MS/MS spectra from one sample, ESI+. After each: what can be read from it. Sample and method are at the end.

{"id": 1, "precursor_mz": 320.1718, "charge_state": "1+", "peaks": [[232.0964, 4], [204.1244, 100, "C10H14N5+"], [148.0618, 80, "C6H6N5+"], [136.0618, 90, "C5H6N5+"], [74.0966, 3], [69.0704, 11, "C5H9+"]]}
Annotation: C15H22N5O3+; most likely C15H21N5O3 as [M+H]+. No structure assigned. Confidence 0.99. It comes off at 337 s.
Chance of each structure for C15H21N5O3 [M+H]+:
- CC(C)=CCNc1ncnc2c1ncn2C1CC(O)C(CO)O1 (0.30)
- 5  -Deoxy-deoxyzeatin riboside, CC(C)=CCNc1ncnc2c1ncn2C1OC(C)C(O)C1O (0.04)
- other (0.66)

{"id": 2, "precursor_mz": 292.0635, "charge_state": "1+", "peaks": [[274.1060, 3], [204.0114, 19, "C10H6NO2S+ (loss of C4H8O2)"], [160.0391, 33, "C9H6NO2+"], [89.8731, 3], [88.9610, 3], [85.0287, 2], [71.0497, 100, "C4H7O+"]]}
Annotation: C14H14NO4S+; most likely C14H13NO4S as [M+H]+. No structure assigned. Confidence 0.81. It comes off at 343 s.

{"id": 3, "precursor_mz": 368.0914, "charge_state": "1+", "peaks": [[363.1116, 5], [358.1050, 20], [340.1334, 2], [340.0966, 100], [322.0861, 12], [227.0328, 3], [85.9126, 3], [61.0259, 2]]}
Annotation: Losses from the precursor: CO to 340.0966, CH2O2 to 322.0861. Tentative formulas, best first: C23H14NO4+ (score 0.80, explains 51%). If right, neutral C23H13NO4, [M+H]+. If C23H14NO4+: main product ions: 340.0966 C22H14NO3+, 322.0861 C22H12NO2+. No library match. It comes off at 351 s.

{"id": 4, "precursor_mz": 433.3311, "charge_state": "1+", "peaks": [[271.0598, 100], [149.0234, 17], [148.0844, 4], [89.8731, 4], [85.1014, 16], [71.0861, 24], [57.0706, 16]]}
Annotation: Ion formula C27H45O4+; adduct and structure open. Some main peaks are unassigned, so the spectrum may be mixed. It comes off at 359 s.

{"id": 5, "precursor_mz": 179.0702, "charge_state": "1+", "peaks": [[161.0960, 5], [161.0589, 6], [135.0804, 14, "C9H11O+ (loss of CO2)"], [134.0725, 6], [133.1010, 5], [133.0642, 7, "C9H9O+ (loss of CH2O2)"], [123.0442, 100, "C7H7O2+ (loss of C3H4O)"], [119.0849, 5], [109.0647, 5, "C7H9O+ (loss of C3H2O2)"], [107.0488, 7, "C7H7O+ (loss of C3H4O2)"], [105.0699, 8, "C8H9+ (loss of C2H2O3)"], [69.0341, 21, "C4H5O+"], [59.0496, 13, "C3H7O+"], [56.9651, 5]]}
Annotation: C10H11O3+; most likely C10H10O3 as [M+H]+. No structure assigned. Confidence 0.71. It comes off at 360 s.

{"id": 6, "precursor_mz": 196.0968, "charge_state": "1+", "peaks": [[196.0960, 9, "C10H14NO3+ precursor"], [178.0861, 100, "C10H12NO2+ (loss of H2O)"], [178.0314, 9], [160.0757, 22, "C10H10NO+ (loss of 2 H2O)"], [150.0905, 5], [140.0703, 17, "C7H10NO2+ (loss of C3H4O)"], [132.0806, 3], [55.9544, 2], [50.0059, 2]]}
Annotation: C10H14NO3+; most likely C10H13NO3 as [M+H]+. No structure assigned. Confidence 0.79. It comes off at 360 s.
Chance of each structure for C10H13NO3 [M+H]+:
- CCCNc1c(O)cccc1C(=O)O (0.10)
- 2-(4-hydroxyanilino)butanoic acid, CCC(Nc1ccc(O)cc1)C(=O)O (0.04)
- other (0.86)

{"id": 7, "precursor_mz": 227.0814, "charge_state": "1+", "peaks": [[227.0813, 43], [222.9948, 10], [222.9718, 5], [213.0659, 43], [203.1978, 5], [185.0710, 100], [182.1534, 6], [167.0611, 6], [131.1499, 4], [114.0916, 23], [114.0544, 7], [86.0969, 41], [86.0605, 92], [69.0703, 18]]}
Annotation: C13H11N2O2+; most likely C13H10N2O2 as [M+H]+. No structure assigned. It comes off at 362 s.

{"id": 8, "precursor_mz": 306.0429, "charge_state": "1+", "peaks": [[288.0320, 11], [271.0056, 7], [244.0425, 39, "C13H10NO2S+ (loss of CH2O3)"], [243.0349, 16, "C13H9NO2S+•"], [242.0270, 100, "C13H8NO2S+ (loss of CH2O2 + H2O)"], [227.0159, 6, "C13H7O2S+ (loss of CH5NO3)"], [211.0625, 9], [199.0208, 5, "C12H7OS+"], [189.0002, 8], [83.9277, 4], [51.9812, 4], [51.0624, 4]]}
Annotation: C14H12NO5S+; most likely C14H11NO5S as [M+H]+. No structure assigned. Confidence 0.88. It comes off at 366 s.

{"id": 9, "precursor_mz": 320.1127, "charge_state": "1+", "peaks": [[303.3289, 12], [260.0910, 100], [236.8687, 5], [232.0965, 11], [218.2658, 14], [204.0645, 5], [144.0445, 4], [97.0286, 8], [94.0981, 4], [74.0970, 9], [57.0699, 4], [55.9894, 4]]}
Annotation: Ion formula probably C16H18NO6+. It comes off at 366 s.

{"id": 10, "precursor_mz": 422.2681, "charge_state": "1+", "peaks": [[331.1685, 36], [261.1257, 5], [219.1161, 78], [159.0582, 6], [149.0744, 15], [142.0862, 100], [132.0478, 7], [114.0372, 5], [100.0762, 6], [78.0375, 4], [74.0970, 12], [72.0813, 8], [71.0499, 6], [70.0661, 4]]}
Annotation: Tentative formulas, best first: C19H40N3O5S+ (score 0.79, explains 72%). If right, neutral C19H39N3O5S, [M+H]+. If C19H40N3O5S+: fragment formulas: 219.1161 C9H19N2O2S+, 159.0582 C6H11N2OS+, 149.0744 C5H13N2OS+, 142.0862 C7H12NO2+, 132.0478 C5H10NOS+, 114.0372 C5H8NS+, 100.0762 C5H10NO+, 78.0375 C2H8NS+, 74.0970 C4H12N+, 72.0813 C4H10N+, 71.0499 C4H7O+. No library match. It comes off at 372 s.

{"id": 11, "precursor_mz": 243.1703, "charge_state": "1+", "peaks": [[243.1698, 14, "C12H23N2O3+ precursor"], [216.0764, 12], [215.1185, 4], [198.0660, 4], [172.0867, 12], [157.0969, 22, "C7H13N2O2+ (loss of C5H10O)"], [155.1180, 8, "C8H15N2O+ (loss of C4H8O2)"], [141.1023, 4, "C7H13N2O+"], [129.1016, 4, "C6H13N2O+"], [114.0913, 11, "C6H12NO+"], [86.0969, 100, "C5H12N+"], [83.0494, 6, "C5H7O+"], [69.0703, 11, "C5H9+"], [69.0339, 4]]}
Annotation: C12H23N2O3+; most likely C12H22N2O3 as [M+H]+. No structure assigned. Confidence 0.90. It comes off at 379 s.

{"id": 12, "precursor_mz": 215.1179, "charge_state": "1+", "peaks": [[215.1177, 100, "C13H15N2O+ precursor"], [194.9484, 2], [176.9382, 6], [158.9274, 4], [150.9684, 3], [145.0666, 2], [139.0868, 21, "C7H11N2O+ (loss of C6H4)"], [137.0406, 2], [121.0760, 12, "C7H9N2+ (loss of C6H6O)"], [95.0858, 2, "C7H11+"], [84.9604, 9], [80.0498, 4, "C5H6N+"], [74.0969, 10], [67.0547, 3, "C5H7+"]]}
Annotation: C13H15N2O+; most likely C13H14N2O as [M+H]+. No structure assigned. Confidence 0.72. It comes off at 382 s.

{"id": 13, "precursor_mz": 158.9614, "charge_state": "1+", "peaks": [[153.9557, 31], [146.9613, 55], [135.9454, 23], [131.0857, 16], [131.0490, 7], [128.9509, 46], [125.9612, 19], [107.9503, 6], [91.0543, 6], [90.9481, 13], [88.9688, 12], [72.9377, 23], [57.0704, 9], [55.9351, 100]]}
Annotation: Likely inorganic or metal-containing ion. Confidence 0.80. It comes off at 385 s.

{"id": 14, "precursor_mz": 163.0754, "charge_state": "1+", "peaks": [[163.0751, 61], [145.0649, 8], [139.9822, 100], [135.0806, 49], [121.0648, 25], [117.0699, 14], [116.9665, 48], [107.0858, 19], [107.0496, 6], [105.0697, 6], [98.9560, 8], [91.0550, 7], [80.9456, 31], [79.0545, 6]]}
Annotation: Ion formula C10H11O2+; adduct and structure open. Another ion of the same compound would help confirm this. It comes off at 394 s.

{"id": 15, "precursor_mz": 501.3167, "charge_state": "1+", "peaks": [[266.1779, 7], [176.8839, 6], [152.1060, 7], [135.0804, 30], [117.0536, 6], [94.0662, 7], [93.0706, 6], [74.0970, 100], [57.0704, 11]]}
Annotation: Fragments with one fitting formula: 135.0804 C9H11O+, 74.0970 C4H12N+, 57.0704 C4H9+. No confident formula. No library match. It comes off at 397 s.

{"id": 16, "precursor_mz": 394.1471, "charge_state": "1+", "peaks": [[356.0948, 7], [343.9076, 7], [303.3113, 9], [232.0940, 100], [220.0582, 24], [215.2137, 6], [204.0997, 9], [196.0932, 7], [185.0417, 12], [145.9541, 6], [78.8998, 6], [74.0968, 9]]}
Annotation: Losses from the precursor: C6H10O5 to 232.0940. Fragments with one fitting formula: 74.0968 C4H12N+. No confident formula. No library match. It comes off at 405 s.

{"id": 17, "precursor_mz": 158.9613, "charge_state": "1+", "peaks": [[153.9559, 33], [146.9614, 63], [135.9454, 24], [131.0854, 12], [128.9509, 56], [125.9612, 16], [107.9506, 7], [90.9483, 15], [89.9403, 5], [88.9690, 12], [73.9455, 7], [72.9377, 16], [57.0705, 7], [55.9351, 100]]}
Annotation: Likely inorganic or metal-containing ion. Confidence 0.80. It comes off at 406 s.

{"id": 18, "precursor_mz": 295.1076, "charge_state": "1+", "peaks": [[295.1071, 20, "C17H15N2O3+ precursor"], [277.0966, 16], [267.1123, 100], [249.1016, 89], [233.1086, 29, "C16H13N2+ (loss of CH2O3)"], [223.1231, 69, "C15H15N2+ (loss of C2O3)"], [221.2113, 15], [221.1071, 68, "C15H13N2+ (loss of C2H2O3)"], [204.0808, 19, "C15H10N+ (loss of C2H5NO3)"], [200.0704, 23, "C12H10NO2+ (loss of C5H5NO)"], [156.0808, 27, "C11H10N+"], [130.0652, 34, "C9H8N+"], [108.0445, 36, "C6H6NO+"], [80.0499, 24, "C5H6N+"]]}
Annotation: C17H15N2O3+; most likely C17H14N2O3 as [M+H]+. No structure assigned. Confidence 0.97. It comes off at 417 s.
Chance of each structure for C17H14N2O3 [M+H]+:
- O=Cc1ccc2n1C(Cc1c[nH]c3ccccc13)C(=O)OC2 (0.14)
- O=Cc1ccc2n1C(C(=O)O)Cc1c([nH]c3ccccc13)C2 (in silico) (0.04)
- other (0.82)

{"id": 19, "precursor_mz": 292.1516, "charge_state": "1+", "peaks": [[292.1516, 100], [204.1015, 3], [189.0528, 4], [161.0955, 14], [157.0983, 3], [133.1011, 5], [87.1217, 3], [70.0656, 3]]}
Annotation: Fragments with one fitting formula: 133.1011 C10H13+, 70.0656 C4H8N+. No confident formula. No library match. It comes off at 423 s.

{"id": 20, "precursor_mz": 236.1280, "charge_state": "1+", "peaks": [[236.1290, 7, "C13H18NO3+ precursor"], [218.1176, 8, "C13H16NO2+ (loss of H2O)"], [194.0810, 17, "C10H12NO3+ (loss of C3H6)"], [190.1232, 4, "C12H16NO+ (loss of CH2O2)"], [176.0710, 15, "C10H10NO2+ (loss of C3H8O)"], [166.0859, 29, "C9H12NO2+ (loss of C4H6O)"], [120.0809, 100, "C8H10N+"], [81.0340, 10, "C5H5O+"], [71.0496, 10, "C4H7O+"], [69.1022, 4], [57.0707, 6, "C4H9+"]]}
Annotation: [M+H]+ of C13H17NO3; best candidate, uncertain: Phe-C4:0, CCCC(=O)NC(Cc1ccccc1)C(=O)O. Likely class: Carboxylic acids and derivatives. Confidence 0.51. It comes off at 426 s.
Chance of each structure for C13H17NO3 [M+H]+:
- Phe-C4:0, CCCC(=O)NC(Cc1ccccc1)C(=O)O (0.51)
- 2-(2-methylpropanoylamino)-3-phenylpropanoic acid, CC(C)C(=O)NC(Cc1ccccc1)C(=O)O (0.18)
- other (0.31)

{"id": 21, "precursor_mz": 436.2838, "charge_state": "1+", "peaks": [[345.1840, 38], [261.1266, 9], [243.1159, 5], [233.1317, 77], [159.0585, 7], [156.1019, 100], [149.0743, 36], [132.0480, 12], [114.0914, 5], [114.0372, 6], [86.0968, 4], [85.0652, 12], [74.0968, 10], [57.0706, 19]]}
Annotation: Fragments with one fitting formula: 156.1019 C8H14NO2+, 114.0914 C6H12NO+, 85.0652 C5H9O+, 74.0968 C4H12N+. No confident formula. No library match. It comes off at 426 s.

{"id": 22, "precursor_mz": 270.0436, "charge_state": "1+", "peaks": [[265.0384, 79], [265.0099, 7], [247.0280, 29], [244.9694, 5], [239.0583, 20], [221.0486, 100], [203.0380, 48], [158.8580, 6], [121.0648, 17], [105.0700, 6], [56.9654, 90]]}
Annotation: Fragments with one fitting formula: 121.0648 C8H9O+, 105.0700 C8H9+. No confident formula. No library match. It comes off at 428 s.

{"id": 23, "precursor_mz": 392.2068, "charge_state": "1+", "peaks": [[233.1273, 20], [182.1176, 100, "C10H16NO2+"], [165.0907, 12, "C10H13O2+"], [164.1070, 12, "C10H14NO+"], [151.0750, 10, "C9H11O2+"], [147.0804, 13, "C10H11O+"], [136.1122, 25, "C9H14N+"], [119.0854, 10, "C9H11+"], [109.0652, 40, "C7H9O+"], [108.0810, 9, "C7H10N+"], [105.0701, 9, "C8H9+"], [95.0492, 8, "C6H7O+"], [81.0705, 7, "C6H9+"], [74.0968, 11, "C4H12N+"]]}
Annotation: Ion formula probably C21H30NO6+. Confidence 0.77. It comes off at 434 s.

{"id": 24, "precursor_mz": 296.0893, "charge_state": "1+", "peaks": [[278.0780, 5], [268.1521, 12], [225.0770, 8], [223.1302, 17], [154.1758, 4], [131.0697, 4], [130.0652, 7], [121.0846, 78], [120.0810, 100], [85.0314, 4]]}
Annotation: Ion formula C15H15NNaO4+; adduct and structure open. Another ion of the same compound would help confirm this. It comes off at 438 s.

{"id": 25, "precursor_mz": 248.0918, "charge_state": "1+", "peaks": [[248.0915, 100, "C13H14NO4+ precursor"], [230.0811, 12, "C13H12NO3+ (loss of H2O)"], [227.0237, 2], [225.0426, 6], [224.1088, 2], [224.0877, 2], [206.1033, 2], [206.0811, 76, "C11H12NO3+ (loss of C2H2O)"], [164.0702, 4, "C9H10NO2+ (loss of C4H4O2)"], [150.0914, 3], [134.0604, 3], [124.0867, 2], [117.0704, 2], [108.0808, 6, "C7H10N+"]]}
Annotation: Ion formula probably C13H14NO4+. Confidence 0.51. It comes off at 440 s.

{"id": 26, "precursor_mz": 288.1568, "charge_state": "1+", "peaks": [[288.1570, 100, "C15H23NNaO3+ precursor"], [270.2416, 12], [260.1269, 20, "C13H19NNaO3+ (loss of C2H4)"], [246.1125, 70], [242.1165, 27, "C13H17NNaO2+ (loss of C2H6O)"], [218.0799, 11, "C10H13NNaO3+ (loss of C5H10)"], [214.1227, 11, "C14H16NO+ (loss of CH7NaO2)"], [200.1072, 23, "C13H14NO+ (loss of C2H9NaO2)"], [190.1225, 9, "C12H16NO+ (loss of C3H7NaO2)"], [188.1069, 18, "C12H14NO+"], [186.0909, 12, "C12H12NO+"], [130.0658, 10, "C9H8N+"], [125.0597, 11, "C7H9O2+"], [86.0971, 14, "C5H12N+"]]}
Annotation: Ion formula C15H23NNaO3+; adduct and structure open. Another ion of the same compound would help confirm this. Confidence 0.98. It comes off at 458 s.

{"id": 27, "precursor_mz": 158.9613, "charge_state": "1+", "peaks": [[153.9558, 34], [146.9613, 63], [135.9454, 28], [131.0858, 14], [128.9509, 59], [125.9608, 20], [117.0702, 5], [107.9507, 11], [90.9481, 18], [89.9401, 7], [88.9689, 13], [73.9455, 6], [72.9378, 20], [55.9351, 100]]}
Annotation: Likely inorganic or metal-containing ion. Confidence 0.80. It comes off at 458 s.

{"id": 28, "precursor_mz": 266.1750, "charge_state": "1+", "peaks": [[152.1070, 17, "C9H14NO+"], [135.0805, 100, "C9H11O+"], [134.0965, 6, "C9H12N+"], [132.1022, 4, "C6H14NO2+"], [117.0701, 26, "C9H9+"], [115.0546, 4], [107.0857, 9, "C8H11+"], [94.0655, 18, "C6H8N+"], [93.0703, 15, "C7H9+"], [91.0548, 2], [79.0548, 6, "C6H7+"], [70.0658, 7, "C4H8N+"], [69.0705, 4], [68.0503, 2]]}
Annotation: C15H24NO3+; most likely C15H23NO3 as [M+H]+. No structure assigned. Confidence 0.71. It comes off at 459 s.

{"id": 29, "precursor_mz": 336.2168, "charge_state": "1+", "peaks": [[219.9442, 25], [205.1220, 13, "C13H17O2+"], [204.1385, 37, "C13H18NO+"], [187.1116, 57, "C13H15O+"], [161.1325, 57, "C12H17+"], [159.1168, 34, "C12H15+"], [159.0800, 17, "C11H11O+"], [145.1013, 36, "C11H13+"], [121.0649, 24, "C8H9O+"], [119.0858, 36, "C9H11+"], [117.0702, 12, "C9H9+"], [105.0701, 22, "C8H9+"], [84.0812, 28, "C5H10N+"], [70.0657, 100, "C4H8N+"]]}
Annotation: C19H30NO4+; most likely C19H29NO4 as [M+H]+. No structure assigned. Confidence 0.80. It comes off at 465 s.

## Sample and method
Sample origin: Bacillus subtilis and Botrytis cinerea
MS platform: Q Exactive HF
Treatment: co-culture
Method: native metabolomics, Q Exactive HF
Dataset: 20220712- Native metabolomics
Keywords: Interaction, soil, antagonism
MassIVE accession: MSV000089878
